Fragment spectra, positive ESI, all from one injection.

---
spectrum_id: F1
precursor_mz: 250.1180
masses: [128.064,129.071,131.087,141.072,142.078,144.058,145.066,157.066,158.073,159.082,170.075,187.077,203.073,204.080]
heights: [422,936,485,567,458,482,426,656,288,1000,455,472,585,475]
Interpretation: Best ion formula, uncertain: C14H17O4+. The selected precursor is its M+1 isotope peak. Confidence 0.79. Observed at 3.1 min.

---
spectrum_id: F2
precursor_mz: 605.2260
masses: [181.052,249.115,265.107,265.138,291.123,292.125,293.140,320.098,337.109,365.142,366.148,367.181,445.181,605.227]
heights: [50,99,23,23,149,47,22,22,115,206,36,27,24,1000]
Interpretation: Best ion formula, uncertain: C28H38NaO13+. Confidence 0.51. Observed at 3.1 min.
Peak formulas, by exact mass: 181.052 = C9H9O4+ | 249.115 = C14H17O4+ | 337.109 = C18H18NaO5+ | 367.181 = C19H27O7+ | 605.227 = C28H38NaO13+ (precursor)
Structure candidates for C28H38O13 [M+Na]+, most likely first: Lyoniresinol 9'-glucoside, COc1cc(C2c3c(cc(OC)c(O)c3OC)CC(CO)C2COC2OC(CO)C(O)C(O)C2O)cc(OC)c1O 0.20 | something else 0.80

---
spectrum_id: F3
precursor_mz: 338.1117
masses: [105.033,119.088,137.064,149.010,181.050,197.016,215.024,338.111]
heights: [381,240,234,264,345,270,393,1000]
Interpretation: Best ion formula, uncertain: C18H18NaO5+. The selected precursor is its M+1 isotope peak. Observed at 3.2 min.

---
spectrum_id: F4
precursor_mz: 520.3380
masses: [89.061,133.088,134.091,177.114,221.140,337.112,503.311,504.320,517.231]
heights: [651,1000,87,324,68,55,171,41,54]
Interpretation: [M+NH4]+ of C22H46O12, probably undecaethylene glycol, OCCOCCOCCOCCOCCOCCOCCOCCOCCOCCOCCO. Confidence 0.83. Observed at 3.2 min.
Peak formulas, by exact mass: 89.061 = C4H9O2+ from *CCOCCO | 133.088 = C6H13O3+ from *CCOCCOCCO | 177.114 = C8H17O4+ from *CCOCCOCCOCCO | 221.140 = C10H21O5+ from *CCOCCOCCOCCOCCO | 503.311 = C22H47O12+ (loss of NH3)
Structure candidates for C22H46O12 [M+NH4]+, most likely first: undecaethylene glycol, OCCOCCOCCOCCOCCOCCOCCOCCOCCOCCOCCO 0.83 | something else 0.17

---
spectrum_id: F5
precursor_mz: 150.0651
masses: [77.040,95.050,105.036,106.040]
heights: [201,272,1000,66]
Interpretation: Ranked ion formulas (unconfirmed): C7H8N3O+ 0.38. Observed at 3.3 min.

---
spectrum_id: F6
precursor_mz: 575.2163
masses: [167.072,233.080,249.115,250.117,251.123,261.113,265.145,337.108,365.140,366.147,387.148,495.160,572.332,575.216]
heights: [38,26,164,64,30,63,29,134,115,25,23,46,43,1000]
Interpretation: [M+Na]+ of C27H36O12; probably Lyoniside, COc1cc(C2c3c(cc(OC)c(O)c3OC)CC(CO)C2COC2OCC(O)C(O)C2O)cc(OC)c1O or a near isomer. Confidence 0.86. Observed at 3.3 min.
Peak formulas, by exact mass: 167.072 = C9H11O3+ | 249.115 = C14H17O4+ | 337.108 = C18H18NaO5+ | 365.140 = C20H22NaO5+ | 575.216 = C27H36NaO12+ (precursor)
Structure candidates for C27H36O12 [M+Na]+, most likely first: Lyoniside, COc1cc(C2c3c(cc(OC)c(O)c3OC)CC(CO)C2COC2OCC(O)C(O)C2O)cc(OC)c1O 0.42 | something else 0.58

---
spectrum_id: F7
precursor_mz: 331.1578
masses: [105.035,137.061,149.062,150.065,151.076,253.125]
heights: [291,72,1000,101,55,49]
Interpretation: C19H23O5+; most likely C19H22O5 as [M+H]+. No structure assigned. This scan alone may not settle the call. Confidence 0.85. Observed at 3.3 min.
Peak formulas, by exact mass: 105.035 = C7H5O+ | 137.061 = C8H9O2+ | 149.062 = C9H9O2+ | 151.076 = C9H11O2+ | 253.125 = C17H17O2+ (loss of C2H6O3)

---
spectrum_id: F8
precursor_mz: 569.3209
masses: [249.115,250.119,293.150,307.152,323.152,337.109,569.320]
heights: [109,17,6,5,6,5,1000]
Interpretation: [M+Na]+ of C24H50O13, probably dodecaethylene glycol, OCCOCCOCCOCCOCCOCCOCCOCCOCCOCCOCCOCCO. Another ion of the same compound would help confirm this. Confidence 0.72. Observed at 3.3 min.
Peak formulas, by exact mass: 249.115 = C14H17O4+ | 337.109 = C11H22NaO10+ | 569.320 = C24H50NaO13+ (precursor)

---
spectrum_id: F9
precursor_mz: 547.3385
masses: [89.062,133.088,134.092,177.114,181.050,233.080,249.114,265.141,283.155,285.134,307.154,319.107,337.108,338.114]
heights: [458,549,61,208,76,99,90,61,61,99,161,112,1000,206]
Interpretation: Best ion formula, uncertain: C24H51O13+. This scan alone may not settle the call. Some main peaks are unassigned, so the spectrum may be mixed. Observed at 3.3 min.

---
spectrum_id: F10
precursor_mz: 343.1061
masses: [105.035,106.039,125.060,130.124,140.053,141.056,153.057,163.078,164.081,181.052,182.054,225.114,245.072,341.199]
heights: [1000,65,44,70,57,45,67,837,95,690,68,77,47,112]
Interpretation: Tentatively COc1cc(C(=O)OCC2OC(O)C(O)C(O)C2O)cc(OC)c1O or a related isomer (C15H20O10, [M+H-H2O]+). Confidence 0.51. Observed at 3.3 min.
Peak formulas, by exact mass: 105.035 = C7H5O+ | 125.060 = C7H9O2+ | 141.056 = C7H9O3+ | 153.057 = C8H9O3+ | 163.078 = C10H11O2+ | 181.052 = C9H9O4+ | 225.114 = C12H17O4+
Structure candidates for C15H20O10 [M+H-H2O]+, most likely first: COc1cc(C(=O)OCC2OC(O)C(O)C(O)C2O)cc(OC)c1O 0.30 | Benzoic acid + 1O, 2MeO, O-Hex, COc1cc(C(=O)OC2OC(CO)C(O)C(O)C2O)cc(OC)c1O 0.08 | COc1cc(C(=O)OC2C(O)OC(CO)C(O)C2O)cc(OC)c1O 0.05 | COc1cc(C(=O)OC2C(O)C(O)OC(CO)C2O)cc(OC)c1O (in silico) 0.04 | something else 0.53

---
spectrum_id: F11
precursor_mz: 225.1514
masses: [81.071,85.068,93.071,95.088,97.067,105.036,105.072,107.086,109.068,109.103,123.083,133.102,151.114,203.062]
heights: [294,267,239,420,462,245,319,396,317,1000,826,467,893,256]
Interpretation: The ion is C13H21O3+. This scan alone may not settle the call. Confidence 0.95. Observed at 3.3 min.
Peak formulas, by exact mass: 81.071 = C6H9+ | 93.071 = C7H9+ | 95.088 = C7H11+ | 97.067 = C6H9O+ | 105.072 = C8H9+ | 107.086 = C8H11+ | 109.103 = C8H13+ | 123.083 = C8H11O+ | 133.102 = C10H13+ (loss of C3H8O3) | 151.114 = C10H15O+ (loss of C3H6O2)

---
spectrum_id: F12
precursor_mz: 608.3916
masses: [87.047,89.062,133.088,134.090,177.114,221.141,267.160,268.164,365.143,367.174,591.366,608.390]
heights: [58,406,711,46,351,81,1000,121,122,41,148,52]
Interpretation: Tentatively HO-PEG13-OH, OCCOCCOCCOCCOCCOCCOCCOCCOCCOCCOCCOCCOCCO (C26H54O14, [M+NH4]+). Likely class: Organooxygen compounds. Confidence 0.62. Observed at 3.4 min.
Peak formulas, by exact mass: 89.062 = C4H9O2+ | 133.088 = C6H13O3+ | 177.114 = C8H17O4+ | 221.141 = C10H21O5+ | 267.160 = C15H23O4+ | 591.366 = C26H55O14+ (loss of NH3) | 608.390 = C26H58NO14+ (precursor)
Structure candidates for C26H54O14 [M+NH4]+, most likely first: HO-PEG13-OH, OCCOCCOCCOCCOCCOCCOCCOCCOCCOCCOCCOCCOCCO 0.62 | something else 0.38

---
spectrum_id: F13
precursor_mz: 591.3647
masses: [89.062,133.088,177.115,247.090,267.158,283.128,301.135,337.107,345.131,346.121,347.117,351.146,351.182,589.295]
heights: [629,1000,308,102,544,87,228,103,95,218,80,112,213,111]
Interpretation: [M+H]+ of C26H54O14, probably HO-PEG13-OH, OCCOCCOCCOCCOCCOCCOCCOCCOCCOCCOCCOCCOCCO. This scan alone may not settle the call. Confidence 0.79. Observed at 3.4 min.
Peak formulas, by exact mass: 89.062 = C4H9O2+ from *CCOCCO | 133.088 = C6H13O3+ from *CCOCCOCCO | 177.115 = C8H17O4+ from *CCOCCOCCOCCO | 267.158 = C15H23O4+ | 347.117 = C11H23O12+
Structure candidates for C26H54O14 [M+H]+, most likely first: HO-PEG13-OH, OCCOCCOCCOCCOCCOCCOCCOCCOCCOCCOCCOCCOCCO 0.79 | something else 0.21

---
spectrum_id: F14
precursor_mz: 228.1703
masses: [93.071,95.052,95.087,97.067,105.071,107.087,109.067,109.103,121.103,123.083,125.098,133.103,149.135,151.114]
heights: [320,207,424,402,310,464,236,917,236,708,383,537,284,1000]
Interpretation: C13H23O3+; most likely C13H22O3 as [M+H]+. No structure assigned. The selected precursor is its M+1 isotope peak. Confidence 0.73. Observed at 3.4 min.

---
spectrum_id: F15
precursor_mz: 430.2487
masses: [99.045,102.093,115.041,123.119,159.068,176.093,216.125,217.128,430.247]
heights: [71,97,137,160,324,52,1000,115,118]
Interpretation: [M+H]+ of C21H35NO8, probably COC(=O)CCC(=O)OCCN1C(C)(C)CC(OC(=O)CCC(=O)OC)CC1(C)C. Confidence 0.77. Observed at 3.4 min.
Peak formulas, by exact mass: 99.045 = C5H7O2+ | 102.093 = C5H12NO+ | 115.041 = C5H7O3+ from *C(=O)CCC(=O)OC | 123.119 = C9H15+ | 159.068 = C7H11O4+ from *CCOC(=O)CCC(=O)OC | 176.093 = C7H14NO4+ | 216.125 = C10H18NO4+ | 430.247 = C21H36NO8+ (precursor)
Structure candidates for C21H35NO8 [M+H]+, most likely first: COC(=O)CCC(=O)OCCN1C(C)(C)CC(OC(=O)CCC(=O)OC)CC1(C)C 0.77 | something else 0.23

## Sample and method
Source: Homo sapiens
Acquired on: maXis
Preparation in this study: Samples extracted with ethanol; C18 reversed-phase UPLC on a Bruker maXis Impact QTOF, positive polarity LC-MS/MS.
Clinical group: healthy late preterm infant
Material: feces
Method: C18 RP-UPLC maXis Impact positive mode
Keywords: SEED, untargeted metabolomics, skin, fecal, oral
